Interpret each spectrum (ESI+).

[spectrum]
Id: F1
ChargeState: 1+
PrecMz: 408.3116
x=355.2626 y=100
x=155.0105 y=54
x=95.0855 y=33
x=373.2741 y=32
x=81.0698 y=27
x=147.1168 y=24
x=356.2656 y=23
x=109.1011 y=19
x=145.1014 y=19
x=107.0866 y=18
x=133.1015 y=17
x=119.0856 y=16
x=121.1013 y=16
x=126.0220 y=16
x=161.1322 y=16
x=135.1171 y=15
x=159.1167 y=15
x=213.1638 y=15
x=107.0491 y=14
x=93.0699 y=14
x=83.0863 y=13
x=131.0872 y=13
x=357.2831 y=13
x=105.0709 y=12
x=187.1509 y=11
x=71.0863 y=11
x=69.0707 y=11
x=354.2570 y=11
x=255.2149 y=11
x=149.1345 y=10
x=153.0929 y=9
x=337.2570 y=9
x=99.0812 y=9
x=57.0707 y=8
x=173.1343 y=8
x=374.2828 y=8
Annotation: Likely formula C24H38O4 ([M+NH4]+, ion C24H42NO4+). Likely class: Steroids and steroid derivatives. (p = 0.86). tR 4.6 min.
Peaks:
57.0707 C4H9+
69.0707 C5H9+
71.0863 C5H11+
81.0698 C6H9+
83.0863 C6H11+
93.0699 C7H9+
95.0855 C7H11+
99.0812 C6H11O+
105.0709 C8H9+
107.0491 C7H7O+
107.0866 C8H11+
109.1011 C8H13+
119.0856 C9H11+
121.1013 C9H13+
133.1015 C10H13+
135.1171 C10H15+
145.1014 C11H13+
147.1168 C11H15+
159.1167 C12H15+
161.1322 C12H17+
213.1638 C16H21+
354.2570 C24H34O2+•
355.2626 C24H35O2+ (2 H2O + NH3 lost)
373.2741 C24H37O3+ (H2O + NH3 lost)
Ranked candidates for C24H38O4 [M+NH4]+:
Apocholic acid, CC(CCC(=O)O)C1CCC2=C3CCC4CC(O)CCC4(C)C3CC(O)C21C: 0.21
something else: 0.79

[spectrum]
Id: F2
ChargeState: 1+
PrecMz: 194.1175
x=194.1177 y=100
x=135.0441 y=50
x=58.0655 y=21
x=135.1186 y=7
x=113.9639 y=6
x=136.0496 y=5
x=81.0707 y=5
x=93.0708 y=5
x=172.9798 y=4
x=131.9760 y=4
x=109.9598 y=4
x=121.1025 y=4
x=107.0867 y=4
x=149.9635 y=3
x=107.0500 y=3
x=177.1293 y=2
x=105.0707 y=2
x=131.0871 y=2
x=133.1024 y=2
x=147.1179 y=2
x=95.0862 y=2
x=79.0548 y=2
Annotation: Likely formula C11H15NO2 ([M+H]+, ion C11H16NO2+). A better scan would help confirm this. (p = 0.79). tR 4.4 min.
Peaks:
58.0655 C3H8N+
81.0707 C6H9+
93.0708 C7H9+
107.0500 C7H7O+ (C4H9NO lost)
135.0441 C8H7O2+ (C3H9N lost)
194.1177 C11H16NO2+ (precursor)

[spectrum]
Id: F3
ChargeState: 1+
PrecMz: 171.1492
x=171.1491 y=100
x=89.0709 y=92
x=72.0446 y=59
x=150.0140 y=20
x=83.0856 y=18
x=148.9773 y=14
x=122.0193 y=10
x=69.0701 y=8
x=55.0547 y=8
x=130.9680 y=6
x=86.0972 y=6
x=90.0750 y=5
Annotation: [M+H]+ of C9H18N2O; best candidate, uncertain: 3-Cyclohexyl-1,1-dimethylurea, CN(C)C(=O)NC1CCCCC1. Likely class: Organic carbonic acids and derivatives. (p = 0.63). tR 4.5 min.
Peaks:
55.0547 C4H7+
69.0701 C5H9+
72.0446 C3H6NO+ (C6H13N lost)
83.0856 C6H11+ (C3H8N2O lost)
86.0972 C5H12N+ (C4H7NO lost)
89.0709 C3H9N2O+ (C6H10 lost)
171.1491 C9H19N2O+ (precursor)
Ranked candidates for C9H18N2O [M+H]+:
3-Cyclohexyl-1,1-dimethylurea, CN(C)C(=O)NC1CCCCC1: 0.63
something else: 0.37

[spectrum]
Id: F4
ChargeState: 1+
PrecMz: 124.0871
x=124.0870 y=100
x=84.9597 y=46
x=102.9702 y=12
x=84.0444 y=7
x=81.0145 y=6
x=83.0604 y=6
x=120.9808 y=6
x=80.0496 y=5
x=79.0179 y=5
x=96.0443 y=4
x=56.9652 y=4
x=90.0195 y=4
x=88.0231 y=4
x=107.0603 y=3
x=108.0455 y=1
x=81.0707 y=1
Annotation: Best ion formula, uncertain: C6H10N3+. Possibly formed in the source. tR 4.4 min.

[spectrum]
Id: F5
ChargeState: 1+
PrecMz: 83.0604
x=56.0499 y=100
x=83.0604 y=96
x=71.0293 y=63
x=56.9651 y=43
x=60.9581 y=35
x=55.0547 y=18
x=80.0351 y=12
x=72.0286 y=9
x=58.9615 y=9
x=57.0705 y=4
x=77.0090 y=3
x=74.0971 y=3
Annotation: Ion formula C4H7N2+; adduct and structure open. A better scan would help confirm this. tR 4.5 min.

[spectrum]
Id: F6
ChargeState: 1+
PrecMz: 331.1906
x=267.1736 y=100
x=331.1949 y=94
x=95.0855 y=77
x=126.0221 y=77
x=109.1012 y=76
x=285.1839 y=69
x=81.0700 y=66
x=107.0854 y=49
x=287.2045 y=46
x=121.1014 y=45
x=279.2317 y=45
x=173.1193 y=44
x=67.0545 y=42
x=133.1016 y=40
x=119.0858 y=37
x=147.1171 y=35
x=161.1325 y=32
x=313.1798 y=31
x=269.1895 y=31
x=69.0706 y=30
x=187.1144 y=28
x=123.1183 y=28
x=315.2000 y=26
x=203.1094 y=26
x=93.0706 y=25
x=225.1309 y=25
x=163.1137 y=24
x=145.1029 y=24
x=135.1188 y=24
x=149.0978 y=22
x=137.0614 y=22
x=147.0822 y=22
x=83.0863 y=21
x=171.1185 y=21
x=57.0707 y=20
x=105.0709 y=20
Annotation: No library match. No formula scored well. Mass differences fit H2O to 313.1798, CH2O2 to 285.1839, CH2O2 + H2O to 267.1736. By mass alone: 161.1325 C12H17+, 147.1171 C11H15+, 133.1016 C10H13+, 121.1014 C9H13+, 119.0858 C9H11+, 109.1012 C8H13+, 107.0854 C8H11+, 105.0709 C8H9+, 95.0855 C7H11+, 93.0706 C7H9+, 83.0863 C6H11+, 81.0700 C6H9+, 69.0706 C5H9+, 67.0545 C5H7+, 57.0707 C4H9+. tR 4.5 min.

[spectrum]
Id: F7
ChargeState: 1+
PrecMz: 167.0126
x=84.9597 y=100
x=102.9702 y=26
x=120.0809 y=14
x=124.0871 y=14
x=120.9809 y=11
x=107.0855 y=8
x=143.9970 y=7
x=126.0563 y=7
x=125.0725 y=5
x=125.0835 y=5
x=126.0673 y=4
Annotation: Reads as calcium adduct ion (CaC5H7N2O2+). A better scan would help confirm this. (p = 0.87). tR 4.4 min.

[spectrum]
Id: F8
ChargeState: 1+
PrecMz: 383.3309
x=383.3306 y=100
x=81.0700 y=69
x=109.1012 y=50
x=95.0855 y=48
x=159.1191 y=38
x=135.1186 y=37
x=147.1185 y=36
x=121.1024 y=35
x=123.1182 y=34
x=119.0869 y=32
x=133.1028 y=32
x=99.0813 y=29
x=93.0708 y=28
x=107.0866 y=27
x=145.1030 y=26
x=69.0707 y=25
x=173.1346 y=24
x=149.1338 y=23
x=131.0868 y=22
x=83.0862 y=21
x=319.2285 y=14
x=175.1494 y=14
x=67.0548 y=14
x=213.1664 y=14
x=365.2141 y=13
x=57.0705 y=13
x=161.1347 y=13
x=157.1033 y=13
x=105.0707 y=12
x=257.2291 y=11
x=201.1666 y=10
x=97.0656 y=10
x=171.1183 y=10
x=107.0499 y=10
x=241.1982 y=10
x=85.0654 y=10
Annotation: Ion formula C27H43O+; adduct and structure open. A better scan would help confirm this. tR 4.6 min.

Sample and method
Organism or sample type: Mus musculus
Instrument: Q-Exactive
Preparation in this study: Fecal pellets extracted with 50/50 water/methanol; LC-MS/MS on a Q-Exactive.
Run details: cage: 10; latitude and longitude as deposited: 32.84 N, 117.26 W; time: collection 9; material: feces; genotype: LDLR knockout; extract: 50/50 water/methanol; setting: In chamber; dose: 4 weeks; medium: high-fat diet; treatment: intermittent hypoxia (IHH)
Data set: Mouse Fecal Metabolites
